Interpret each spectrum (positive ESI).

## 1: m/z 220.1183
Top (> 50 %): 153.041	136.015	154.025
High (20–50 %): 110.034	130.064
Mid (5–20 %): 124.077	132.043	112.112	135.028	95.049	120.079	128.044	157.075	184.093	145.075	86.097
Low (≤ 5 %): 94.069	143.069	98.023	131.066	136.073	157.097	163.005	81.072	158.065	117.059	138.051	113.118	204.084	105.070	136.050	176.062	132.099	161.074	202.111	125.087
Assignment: Best ion formula, uncertain: C9H18NO5+. Some main peaks are unassigned, so the spectrum may be mixed. RT 0.5 min.

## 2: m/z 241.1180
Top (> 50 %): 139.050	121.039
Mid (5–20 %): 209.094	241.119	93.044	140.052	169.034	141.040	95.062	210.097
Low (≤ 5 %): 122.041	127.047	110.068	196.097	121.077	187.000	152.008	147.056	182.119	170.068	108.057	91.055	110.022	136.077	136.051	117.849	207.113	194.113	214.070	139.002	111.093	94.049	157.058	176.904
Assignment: Best ion formula, uncertain: C11H17N2O4+. This scan alone may not settle the call. Estimated probability 0.78. RT 0.4 min.
Annotated peaks: 241.119 = C11H17N2O4+ (precursor); 196.097 = C10H14NO3+ loss of CH3NO; 139.050 = C6H7N2O2+; 121.039 = C6H5N2O+; 93.044 = C5H5N2+

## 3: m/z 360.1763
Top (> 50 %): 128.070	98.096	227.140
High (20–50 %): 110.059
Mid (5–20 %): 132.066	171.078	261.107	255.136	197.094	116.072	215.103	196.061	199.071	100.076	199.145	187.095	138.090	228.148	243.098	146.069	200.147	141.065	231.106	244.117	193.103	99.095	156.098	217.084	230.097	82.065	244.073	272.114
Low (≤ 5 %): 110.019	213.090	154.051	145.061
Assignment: Best ion formula, uncertain: C15H26N3O7+. This ion alone may not settle the call. Estimated probability 0.54. RT 0.4 min.
Annotated peaks: 261.107 = C10H17N2O6+ loss of C5H9NO; 244.117 = C11H18NO5+; 243.098 = C10H15N2O5+; 230.097 = C5H16N3O7+; 215.103 = C9H15N2O4+; 213.090 = C14H13O2+; 199.071 = C8H11N2O4+; 197.094 = C12H11N3+•; 154.051 = C7H8NO3+; 145.061 = C5H9N2O3+; 141.065 = C6H9N2O2+; 138.090 = C8H12NO+; 132.066 = C5H10NO3+; 128.070 = C6H10NO2+; 110.059 = C6H8NO+; 100.076 = C5H10NO+; 98.096 = C6H12N+; 82.065 = C5H8N+

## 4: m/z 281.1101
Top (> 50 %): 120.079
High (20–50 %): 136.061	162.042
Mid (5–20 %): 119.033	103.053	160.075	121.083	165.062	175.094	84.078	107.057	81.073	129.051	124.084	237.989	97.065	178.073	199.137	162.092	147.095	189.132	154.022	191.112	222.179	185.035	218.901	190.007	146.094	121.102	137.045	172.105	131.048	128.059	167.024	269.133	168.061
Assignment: Small ions: 137.045 C5H5N4O+, 136.061 C5H6N5+, 97.065 C6H9O+. Commonly read as 136.061 (protonated adenine), though other structures fit. RT 0.9 min.

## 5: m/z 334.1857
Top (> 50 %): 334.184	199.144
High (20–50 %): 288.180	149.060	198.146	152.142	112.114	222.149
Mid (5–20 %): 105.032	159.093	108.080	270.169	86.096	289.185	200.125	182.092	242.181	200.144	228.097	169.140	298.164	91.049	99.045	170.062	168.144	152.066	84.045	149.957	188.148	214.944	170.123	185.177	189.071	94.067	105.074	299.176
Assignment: The ion is C15H28NO7+. This scan alone may not settle the call. RT 0.7 min.

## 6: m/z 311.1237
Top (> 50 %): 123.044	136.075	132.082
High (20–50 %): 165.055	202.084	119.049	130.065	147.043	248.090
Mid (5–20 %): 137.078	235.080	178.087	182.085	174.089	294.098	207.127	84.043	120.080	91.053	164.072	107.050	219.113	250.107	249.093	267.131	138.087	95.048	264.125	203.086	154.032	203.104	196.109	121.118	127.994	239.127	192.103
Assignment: Likely Glutamyltyrosine, NC(CCC(=O)NC(Cc1ccc(O)cc1)C(=O)O)C(=O)O or a close isomer (C14H18N2O6, [M+H]+). Likely class: Carboxylic acids and derivatives. Estimated probability 0.76. RT 0.6 min.
Chance of each structure for C14H18N2O6 [M+H]+: Glutamyltyrosine, NC(CCC(=O)NC(Cc1ccc(O)cc1)C(=O)O)C(=O)O, p=0.47; alpha-Glutamyl-Tyrosine, NC(CCC(=O)O)C(=O)NC(Cc1ccc(O)cc1)C(=O)O, p=0.09; tyrosylglutamic acid, NC(Cc1ccc(O)cc1)C(=O)NC(CCC(=O)O)C(=O)O, p=0.07; not listed, p=0.37
Annotated peaks: 250.107 = C13H16NO4+ loss of CH3NO2; 239.127 = C13H19O4+ loss of CN2O2; 219.113 = C12H15N2O2+ loss of C2H4O4; 178.087 = C10H12NO2+; 165.055 = C9H9O3+; 136.075 = C8H10NO+; 130.065 = C9H8N+; 123.044 = C7H7O2+; 120.080 = C8H10N+; 119.049 = C8H7O+; 107.050 = C7H7O+

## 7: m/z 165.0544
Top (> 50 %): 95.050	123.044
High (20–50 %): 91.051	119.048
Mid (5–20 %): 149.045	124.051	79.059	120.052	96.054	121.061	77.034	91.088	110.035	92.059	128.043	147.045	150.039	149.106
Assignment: The ion is C9H9O3+. This scan alone may not settle the call. Estimated probability 0.98. RT 0.3 min.
Annotated peaks: 147.045 = C9H7O2+ loss of H2O; 124.051 = C7H8O2+•; 123.044 = C7H7O2+ loss of C2H2O; 119.048 = C8H7O+ loss of CH2O2; 95.050 = C6H7O+ loss of C3H2O2

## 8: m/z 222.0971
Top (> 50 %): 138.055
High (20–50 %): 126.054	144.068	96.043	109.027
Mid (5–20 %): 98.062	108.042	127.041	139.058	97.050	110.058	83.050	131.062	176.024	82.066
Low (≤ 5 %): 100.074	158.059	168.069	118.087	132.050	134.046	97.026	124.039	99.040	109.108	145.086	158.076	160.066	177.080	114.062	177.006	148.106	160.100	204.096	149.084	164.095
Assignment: Tentatively N-acetylglucosamine, CC(=O)NC1C(O)OC(CO)C(O)C1O or a related isomer (C8H15NO6, [M+H]+). Estimated probability 0.58. RT 0.3 min.
Chance of each structure for C8H15NO6 [M+H]+: N-acetylglucosamine, CC(=O)NC1C(O)OC(CO)C(O)C1O, p=0.28; N-Acetyl-D-Mannosamine, CC(=O)NC(C=O)C(O)C(O)C(O)CO, p=0.25; C=C(O)NC1C(O)OC(CO)C(O)C1O, p=0.03; CC(=O)NC1C(O)C(O)OC(CO)C1O, p=0.03; not listed, p=0.41
Annotated peaks: 145.086 = C7H13O3+ loss of CH3NO3; 138.055 = C7H8NO2+ loss of CH8O4; 126.054 = C6H8NO2+ loss of C2H8O4; 124.039 = C6H6NO2+ loss of C2H10O4; 118.087 = C5H12NO2+; 83.050 = C5H7O+; 82.066 = C5H8N+

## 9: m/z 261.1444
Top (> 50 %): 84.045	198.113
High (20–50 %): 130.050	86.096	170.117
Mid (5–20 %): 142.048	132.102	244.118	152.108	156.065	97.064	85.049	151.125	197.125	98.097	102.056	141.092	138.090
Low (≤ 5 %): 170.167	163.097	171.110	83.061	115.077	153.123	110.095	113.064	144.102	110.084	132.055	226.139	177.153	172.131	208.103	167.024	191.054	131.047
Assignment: Likely gamma-Glutamylleucine, CC(C)CC(NC(=O)CCC(N)C(=O)O)C(=O)O or a close isomer (C11H20N2O5, [M+H]+). Likely class: Carboxylic acids and derivatives. Estimated probability 0.87. RT 0.8 min.
Chance of each structure for C11H20N2O5 [M+H]+: gamma-Glutamylleucine, CC(C)CC(NC(=O)CCC(N)C(=O)O)C(=O)O, p=0.46; gamma-Glu-Ile, CCC(C)C(NC(=O)CCC(N)C(=O)O)C(=O)O, p=0.05; CC(C)CC(NC(CCC(N)=O)C(=O)O)C(=O)O, p=0.04; Glu-Leu, CC(C)CC(NC(=O)C(N)CCC(=O)O)C(=O)O, p=0.03; not listed, p=0.42
Annotated peaks: 244.118 = C11H18NO5+ loss of NH3; 198.113 = C10H16NO3+ loss of CH5NO2; 170.117 = C9H16NO2+ loss of C2H5NO3; 156.065 = C7H10NO3+; 152.108 = C9H14NO+; 138.090 = C8H12NO+; 132.102 = C6H14NO2+; 130.050 = C5H8NO3+; 98.097 = C6H12N+; 97.064 = C6H9O+; 86.096 = C5H12N+; 84.045 = C4H6NO+; 83.061 = C4H7N2+

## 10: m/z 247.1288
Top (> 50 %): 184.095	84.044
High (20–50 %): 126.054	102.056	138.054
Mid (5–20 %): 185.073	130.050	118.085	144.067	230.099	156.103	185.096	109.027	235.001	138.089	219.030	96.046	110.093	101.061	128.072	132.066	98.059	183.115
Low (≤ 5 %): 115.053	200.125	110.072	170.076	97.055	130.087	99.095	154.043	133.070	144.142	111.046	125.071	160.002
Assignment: Likely formula C10H18N2O5 ([M+H]+, ion C10H19N2O5+). RT 0.4 min.

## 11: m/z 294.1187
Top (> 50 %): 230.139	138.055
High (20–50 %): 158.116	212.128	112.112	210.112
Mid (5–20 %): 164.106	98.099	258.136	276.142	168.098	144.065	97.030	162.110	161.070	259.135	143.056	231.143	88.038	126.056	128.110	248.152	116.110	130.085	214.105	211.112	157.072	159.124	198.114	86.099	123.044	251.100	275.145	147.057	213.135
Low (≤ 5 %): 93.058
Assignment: The ion is C11H20NO8+. This scan alone may not settle the call. RT 0.4 min.

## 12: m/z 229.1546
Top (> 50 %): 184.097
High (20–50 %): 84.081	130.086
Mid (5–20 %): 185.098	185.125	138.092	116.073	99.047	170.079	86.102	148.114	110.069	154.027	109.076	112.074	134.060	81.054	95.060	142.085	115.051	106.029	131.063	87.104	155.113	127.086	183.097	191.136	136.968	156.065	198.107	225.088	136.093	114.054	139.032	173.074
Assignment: Likely formula C11H20N2O3 ([M+H]+, ion C11H21N2O3+). Estimated probability 0.80. RT 0.6 min.
Annotated peaks: 184.097 = C9H14NO3+ loss of C2H7N; 156.065 = C7H10NO3+ loss of C4H11N; 142.085 = C7H12NO2+ loss of C4H9NO; 138.092 = C8H12NO+ loss of C3H9NO2; 134.060 = C8H8NO+ loss of C3H13NO2; 130.086 = C6H12NO2+ loss of C5H9NO; 127.086 = C6H11N2O+; 115.051 = C4H7N2O2+; 114.054 = C5H8NO2+; 109.076 = C6H9N2+; 106.029 = C6H4NO+; 95.060 = C5H7N2+; 84.081 = C5H10N+

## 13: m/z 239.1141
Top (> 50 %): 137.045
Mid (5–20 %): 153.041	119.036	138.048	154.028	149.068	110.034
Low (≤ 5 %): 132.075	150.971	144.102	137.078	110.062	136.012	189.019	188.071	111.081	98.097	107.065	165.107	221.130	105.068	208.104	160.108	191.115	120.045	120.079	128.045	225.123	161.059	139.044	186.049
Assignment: Best ion formula, uncertain: C10H15N4O3+. Estimated probability 0.54. RT 0.7 min.
Annotated peaks: 153.041 = C5H5N4O2+ loss of C5H10O; 144.102 = C7H14NO2+ loss of C3HN3O; 137.045 = C5H5N4O+; 110.034 = C4H4N3O+

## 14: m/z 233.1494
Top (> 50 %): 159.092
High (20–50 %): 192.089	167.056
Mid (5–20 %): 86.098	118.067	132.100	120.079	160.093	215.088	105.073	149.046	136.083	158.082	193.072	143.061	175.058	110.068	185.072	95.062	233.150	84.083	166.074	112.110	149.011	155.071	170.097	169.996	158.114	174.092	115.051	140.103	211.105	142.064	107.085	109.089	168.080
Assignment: Best ion formula, uncertain: C10H21N2O4+. RT 0.5 min.

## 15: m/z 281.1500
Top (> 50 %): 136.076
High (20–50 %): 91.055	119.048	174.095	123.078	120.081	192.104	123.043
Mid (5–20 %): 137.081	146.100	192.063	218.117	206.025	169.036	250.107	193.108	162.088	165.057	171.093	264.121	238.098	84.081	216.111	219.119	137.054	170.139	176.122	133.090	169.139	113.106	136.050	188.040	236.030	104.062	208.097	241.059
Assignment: Likely formula C14H20N2O4 ([M+H]+, ion C14H21N2O4+). This scan alone may not settle the call. Estimated probability 0.91. RT 0.6 min.
Chance of each structure for C14H20N2O4 [M+H]+: Tyrosyl-Valine, CC(C)C(NC(=O)C(N)Cc1ccc(O)cc1)C(=O)O, p=0.18; 2-(5-aminopentanoylamino)-3-(4-hydroxyphenyl)propanoic acid, NCCCCC(=O)NC(Cc1ccc(O)cc1)C(=O)O, p=0.07; CC(N)C(C)C(=O)NC(Cc1ccc(O)cc1)C(=O)O, p=0.04; Val-Tyr, CC(C)C(N)C(=O)NC(Cc1ccc(O)cc1)C(=O)O, p=0.03; not listed, p=0.68
Annotated peaks: 250.107 = C13H16NO4+ loss of CH5N; 218.117 = C13H16NO2+ loss of CH5NO2; 208.097 = C11H14NO3+ loss of C3H7NO; 165.057 = C12H7N+•; 136.076 = C8H10NO+; 123.043 = C7H7O2+; 120.081 = C8H10N+; 91.055 = C7H7+; 84.081 = C5H10N+

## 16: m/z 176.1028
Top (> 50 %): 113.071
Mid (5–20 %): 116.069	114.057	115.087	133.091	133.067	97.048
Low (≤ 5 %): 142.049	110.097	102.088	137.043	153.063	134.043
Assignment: Likely Citrulline, NC(=O)NCCCC(N)C(=O)O (C6H13N3O3, [M+H]+). This scan alone may not settle the call. Estimated probability 0.87. RT 0.3 min.
Chance of each structure for C6H13N3O3 [M+H]+: Citrulline, NC(=O)NCCCC(N)C(=O)O, p=0.87; not listed, p=0.13
Annotated peaks: 115.087 = C5H11N2O+ loss of CH3NO2; 113.071 = C5H9N2O+ loss of CH5NO2

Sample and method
Source: Mus musculus
Acquired on: impact
Study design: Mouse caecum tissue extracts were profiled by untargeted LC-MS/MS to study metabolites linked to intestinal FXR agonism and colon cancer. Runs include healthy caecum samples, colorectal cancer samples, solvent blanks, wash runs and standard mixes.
Material: caecum tissue
Health: healthy
Extract: methanol-water (1:1)
Method: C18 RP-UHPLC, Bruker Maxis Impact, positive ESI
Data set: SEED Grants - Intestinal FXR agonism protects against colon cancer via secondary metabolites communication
